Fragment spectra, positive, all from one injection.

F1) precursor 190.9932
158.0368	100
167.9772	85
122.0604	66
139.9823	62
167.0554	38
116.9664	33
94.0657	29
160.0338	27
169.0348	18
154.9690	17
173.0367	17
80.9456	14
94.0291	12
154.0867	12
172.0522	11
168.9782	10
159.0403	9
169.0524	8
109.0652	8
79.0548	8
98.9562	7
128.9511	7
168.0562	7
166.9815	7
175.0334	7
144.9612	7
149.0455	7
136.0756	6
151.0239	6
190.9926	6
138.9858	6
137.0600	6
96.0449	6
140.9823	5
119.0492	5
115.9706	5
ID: Likely inorganic or metal-containing ion. This scan alone may not settle the call. Retention time: 7.1 min.

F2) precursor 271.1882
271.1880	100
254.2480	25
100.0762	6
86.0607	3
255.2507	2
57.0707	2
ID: The ion is C13H28NaO4+. This ion alone may not settle the call. Retention time: 7.2 min.

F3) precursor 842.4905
109.0652	100	C7H9O+
174.1126	43	C8H16NO3+
83.0497	24	C5H7O+
99.0809	10	C6H11O+
88.0762	8	C4H10NO+
71.0862	7	C5H11+
101.1078	6
110.0685	6
243.1592	6	C13H23O4+
156.1021	5	C8H14NO2+
98.0969	5	C6H12N+
116.0710	5	C5H10NO2+
81.0705	4	C6H9+
ID: [M+H]+ of C43H71NO15; a weak lead is CCCCCC(=O)OC1C(C)OC(OC2C(C)OC(OC3C(CC=O)CC(C)C(O)C=CC=CCC(C)OC(=O)CC(OC(C)=O)C3OC)C(O)C2N(C)C)CC1(C)O or something close to it. Class: Carboxylic acids and derivatives. Retention time: 7.1 min.
Candidates for C43H71NO15 [M+H]+, with the chance of each: CCCCCC(=O)OC1C(C)OC(OC2C(C)OC(OC3C(CC=O)CC(C)C(O)C=CC=CCC(C)OC(=O)CC(OC(C)=O)C3OC)C(O)C2N(C)C)CC1(C)O (0.16) | COC1C(OC(C)=O)CC(=O)OC(C)CC=CC=CC(O)C(C)CC(CC=O)C1OC1OC(C)C(OC2CC(C)(O)C(OC(=O)CCC(C)C)C(C)O2)C(N(C)C)C1O (0.10) | CCC(=O)OC1CC(=O)OC(C)CC=CC=CC(O)C(C)CC(CC=O)C(OC2OC(C)C(OC3CC(C)(O)C(OC(=O)CC(C)C)C(C)O3)C(N(C)C)C2O)C1OC (0.03) | not listed (0.71)

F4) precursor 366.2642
74.0971	100	C4H12N+
69.0341	34	C4H5O+
227.0372	28
297.0792	23
165.0546	17	C9H9O3+
57.0704	8	C4H9+
298.0816	5
ID: Best ion formula, uncertain: C21H36NO4+. Retention time: 7.1 min.

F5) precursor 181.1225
181.1225	100	C11H17O2+ precursor
135.1170	31	C10H15+ loss of CH2O2
163.1119	23	C11H15O+ loss of H2O
107.0860	15	C8H11+ loss of C3H6O2
121.1015	11	C9H13+ loss of C2H4O2
95.0860	10	C7H11+ loss of C4H6O2
130.9820	9
113.9641	8
145.1013	7	C11H13+ loss of 2 H2O
93.0704	7	C7H9+ loss of C4H8O2
158.9770	6
139.0756	6	C8H11O2+ loss of C3H6
81.0705	4	C6H9+
131.9743	4
116.9722	4
136.1205	3
123.0810	3	C8H11O+ loss of C3H6O
164.1154	3
125.0601	3	C7H9O2+ loss of C4H8
159.0133	3
72.9378	2
59.0498	2	C3H7O+
159.9679	2
153.1268	2	C10H17O+ loss of CO
109.1014	2	C8H13+ loss of C3H4O2
79.0548	2	C6H7+
69.0704	2	C5H9+
119.0859	2	C9H11+ loss of C2H6O2
155.9749	1
121.0648	1	C8H9O+ loss of C3H8O
57.0706	1	C4H9+
122.1049	1
116.9652	1
141.9588	1
ID: Likely Dihydroactinidiolide, CC1(C)CCCC2(C)OC(=O)C=C12 (C11H16O2, [M+H]+). Class: Benzofurans. Retention time: 7.0 min.
Candidates for C11H16O2 [M+H]+, with the chance of each: Dihydroactinidiolide, CC1(C)CCCC2(C)OC(=O)C=C12 (0.80) | not listed (0.20)

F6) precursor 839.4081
101.1078	100	C5H13N2+
99.0922	38	C5H11N2+
137.0599	34	C8H9O2+
107.0860	27	C8H11+
399.1665	20
109.0652	19	C7H9O+
95.0497	15	C6H7O+
299.0663	15	C15H11N2O5+
97.0765	14	C5H9N2+
139.0755	13	C8H11O2+
161.0963	13	C11H13O+
81.0705	11	C6H9+
95.0860	11	C7H11+
123.0807	11	C8H11O+
111.0808	11	C7H11O+
179.1068	10	C11H15O2+
69.0342	10	C4H5O+
99.0446	9	C5H7O2+
133.1014	9	C10H13+
121.1015	9	C9H13+
167.0706	9	C9H11O3+
97.0655	9	C6H9O+
114.1030	8	C5H12N3+
135.0806	7	C9H11O+
70.0658	7	C4H8N+
100.1004	7
105.0704	7	C8H9+
195.1015	7	C11H15O3+
119.0858	7	C9H11+
145.1012	7	C11H13+
93.0703	7	C7H9+
109.1017	7	C8H13+
137.0961	7	C9H13O+
69.0706	6	C5H9+
159.1170	6	C12H15+
207.1017	6	C12H15O3+
ID: [M+H]+ of C43H58N4O13; a weak lead is COC1C=COC2(C)Oc3c(C)c(O)c4c(O)c(c(C=NN5CCN(C)CC5)c(O)c4c3C2=O)NC(=O)C(C)=CC2OC2C(C)C(O)C(C)C(O)C(C)C(OC(C)=O)C1C or something close to it. Class: Naphthofurans. Retention time: 7.1 min.
Candidates for C43H58N4O13 [M+H]+, with the chance of each: COC1C=COC2(C)Oc3c(C)c(O)c4c(O)c(c(C=NN5CCN(C)CC5)c(O)c4c3C2=O)NC(=O)C(C)=CC=CC(C)(O)C(O)C(C)C(O)C(C)C(OC(C)=O)C1C (0.15) | COC1C=COC2(C)Oc3c(C)c(O)c4c(O)c(c(C=NN5CCN(C)CC5)c(O)c4c3C2=O)NC(=O)C(C)=CC=CC(CO)C(O)C(C)C(O)C(C)C(OC(C)=O)C1C (0.08) | COC1C=COC2(C)Oc3c(C)c(O)c4c(O)c(c(C=NN5CCN(C)CC5)c(O)c4c3C2=O)NC(=O)C(C)=CC2OC2C(C)C(O)C(C)C(O)C(C)C(OC(C)=O)C1C (0.05) | not listed (0.72)

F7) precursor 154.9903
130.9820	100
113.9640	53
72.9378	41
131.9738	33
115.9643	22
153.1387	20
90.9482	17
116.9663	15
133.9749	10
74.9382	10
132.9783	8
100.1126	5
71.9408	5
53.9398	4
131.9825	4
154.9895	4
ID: Likely inorganic or metal-containing ion. Retention time: 7.1 min.

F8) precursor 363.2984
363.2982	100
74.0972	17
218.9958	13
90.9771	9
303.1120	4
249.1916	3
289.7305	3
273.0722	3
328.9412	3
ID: The ion is C20H40N2NaO2+. This ion alone may not settle the call. Retention time: 7.0 min.

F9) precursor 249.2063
59.0499	100	C3H7O+
57.0706	16	C4H9+
226.9544	10
203.9383	10
225.0426	8
60.0530	5
ID: Ion C13H29O4+, likely [M+H]+ of C13H28O4; structure open. Class: Organooxygen compounds. This scan alone may not settle the call. Retention time: 7.2 min.
Candidates for C13H28O4 [M+H]+, with the chance of each: Tri(propylene glycol) butyl ether, CCCCOCC(C)OCC(C)OCC(C)O (0.10) | Tripropylene glycol butyl ether, CCCCOC(CC)OC(C)COC(O)CC (0.06) | 1-[1-(2-butoxypropoxy)propan-2-yloxy]propan-2-ol, CCCCOC(C)COCC(C)OCC(C)O (0.04) | not listed (0.80)

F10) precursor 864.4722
864.4718	100	C43H71NNaO15+ precursor
622.3190	22
109.0651	17	C7H9O+
449.2148	16	C22H34NaO8+
604.3103	14	C30H47NNaO10+
431.2048	12	C22H32NaO7+
562.2980	7	C28H45NNaO9+
623.3232	6
83.0496	5	C5H7O+
577.2583	5
389.1930	5	C20H30NaO6+
96.0495	4
265.1431	4	C15H21O4+
450.2161	4
819.4138	4	C41H64NaO15+ loss of C2H7N
99.0808	4	C6H11O+
804.4541	4
517.2431	3
605.3165	3
114.0917	3	C6H12NO+
88.0764	3	C4H10NO+
432.2087	3
156.1027	3	C8H14NO2+
371.1852	3	C22H27O5+
98.0970	3	C6H12N+
759.3921	3	C39H60NaO13+
544.2900	3
174.1133	3	C8H16NO3+
71.0863	2	C5H11+
559.2540	2
438.2462	2	C21H37NNaO7+
563.3005	2
503.2269	2	C25H36NaO9+
110.0683	2
413.1971	2	C24H29O6+
805.4528	2
ID: [M+Na]+ of C43H71NO15; a weak lead is CCCCCC(=O)OC1C(C)OC(OC2C(C)OC(OC3C(CC=O)CC(C)C(O)C=CC=CCC(C)OC(=O)CC(OC(C)=O)C3OC)C(O)C2N(C)C)CC1(C)O or something close to it. Class: Carboxylic acids and derivatives. Retention time: 7.1 min.
Candidates for C43H71NO15 [M+Na]+, with the chance of each: COC1C(OC(C)=O)CC(=O)OC(C)CC=CC=CC(O)C(C)CC(CC=O)C1OC1OC(C)C(OC2CC(C)(O)C(OC(=O)CCC(C)C)C(C)O2)C(N(C)C)C1O (0.14) | CCCCCC(=O)OC1C(C)OC(OC2C(C)OC(OC3C(CC=O)CC(C)C(O)C=CC=CCC(C)OC(=O)CC(OC(C)=O)C3OC)C(O)C2N(C)C)CC1(C)O (0.13) | COC1C(OC(C)=O)CC(=O)OC(C)CC=CC=CC(O)C(C)CC(CC=O)C1OC1OC(C)C(OC2CC(C)(OC)C(OC(=O)CC(C)C)C(C)O2)C(N(C)C)C1O (0.10) | not listed (0.63)

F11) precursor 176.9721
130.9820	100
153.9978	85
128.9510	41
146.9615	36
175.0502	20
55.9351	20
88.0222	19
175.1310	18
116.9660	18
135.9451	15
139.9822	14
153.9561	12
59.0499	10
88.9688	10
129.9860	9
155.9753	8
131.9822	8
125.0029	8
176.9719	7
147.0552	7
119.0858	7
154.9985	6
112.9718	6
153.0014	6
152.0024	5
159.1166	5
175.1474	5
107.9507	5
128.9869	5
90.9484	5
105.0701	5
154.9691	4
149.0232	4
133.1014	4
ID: Likely inorganic or metal-containing ion. This scan alone may not settle the call. Retention time: 7.0 min.

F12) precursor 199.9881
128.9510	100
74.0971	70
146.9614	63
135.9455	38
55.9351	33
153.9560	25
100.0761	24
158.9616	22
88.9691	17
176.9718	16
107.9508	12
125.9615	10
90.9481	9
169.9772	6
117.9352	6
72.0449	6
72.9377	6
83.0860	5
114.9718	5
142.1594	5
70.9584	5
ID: Likely inorganic or metal-containing ion. Retention time: 7.0 min.

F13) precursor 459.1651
181.0497	100	C9H9O4+
203.0704	81	C12H11O3+
245.0813	27	C14H13O4+
179.0704	17	C10H11O3+
365.1383	13	C22H21O5+ loss of C2H6O4
204.0741	12
74.0970	10
207.0655	10	C11H11O4+
151.0762	8	C9H11O2+
182.0535	8
257.0793	6
123.0443	6	C7H7O2+
161.0234	6	C9H5O3+
125.0599	6	C7H9O2+
155.0705	5	C8H11O3+
381.1338	5	C22H21O6+ loss of C2H6O3
325.1439	5	C20H21O4+
ID: Best ion formula, uncertain: C24H27O9+. Retention time: 7.1 min.

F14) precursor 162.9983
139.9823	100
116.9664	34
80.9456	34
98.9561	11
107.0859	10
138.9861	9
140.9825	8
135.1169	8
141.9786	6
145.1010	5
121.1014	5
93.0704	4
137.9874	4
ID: Likely inorganic or metal-containing ion. Retention time: 7.0 min.

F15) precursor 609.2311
549.2095	100	C29H34NaO9+ loss of C2H4O2
427.1727	46	C22H28NaO7+
367.1513	46	C20H24NaO5+
609.2316	41	C31H38NaO11+ precursor
521.2124	33
550.2125	32
105.0338	30	C7H5O+
489.1877	23
428.1743	11
368.1547	10
522.2142	10
459.1764	9
89.0599	8	C4H9O2+
339.1571	6	C19H24NaO4+
303.3457	6
74.0971	6
399.1774	5	C21H28NaO6+
490.1886	5
ID: Tentatively Baccatin III, CC(=O)OC1C(=O)C2(C)C(O)CC3OCC3(OC(C)=O)C2C(OC(=O)c2ccccc2)C2(O)CC(O)C(C)=C1C2(C)C (C31H38O11, [M+Na]+). Class: Prenol lipids. Retention time: 7.1 min.
Candidates for C31H38O11 [M+Na]+, with the chance of each: Baccatin III, CC(=O)OC1C(=O)C2(C)C(O)CC3OCC3(OC(C)=O)C2C(OC(=O)c2ccccc2)C2(O)CC(O)C(C)=C1C2(C)C (0.59) | CC(=O)OC1CC2(O)C(OC(=O)c3ccccc3)C3C4(OC(C)=O)COC4CC(O)C3(C)C(=O)C(O)C(=C1C)C2(C)C (0.12) | CC(=O)OC12COC1CC(O)C1(C)C(=O)C(O)C3=C(C)C(O)CC(OC(C)=O)(C(OC(=O)c4ccccc4)C21)C3(C)C (0.07) | not listed (0.22)

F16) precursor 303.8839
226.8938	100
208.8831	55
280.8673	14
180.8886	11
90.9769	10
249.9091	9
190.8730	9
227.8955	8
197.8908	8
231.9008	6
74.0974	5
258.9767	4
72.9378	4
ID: Likely inorganic or metal-containing ion. Retention time: 7.0 min.

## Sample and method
Instrument: Q Exactive HF
Preparation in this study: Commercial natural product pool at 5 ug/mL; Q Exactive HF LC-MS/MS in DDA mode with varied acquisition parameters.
Material: commercial natural products pool
Dose: 5 ug/mL
Method: DDA, isolation window setting 4
Project: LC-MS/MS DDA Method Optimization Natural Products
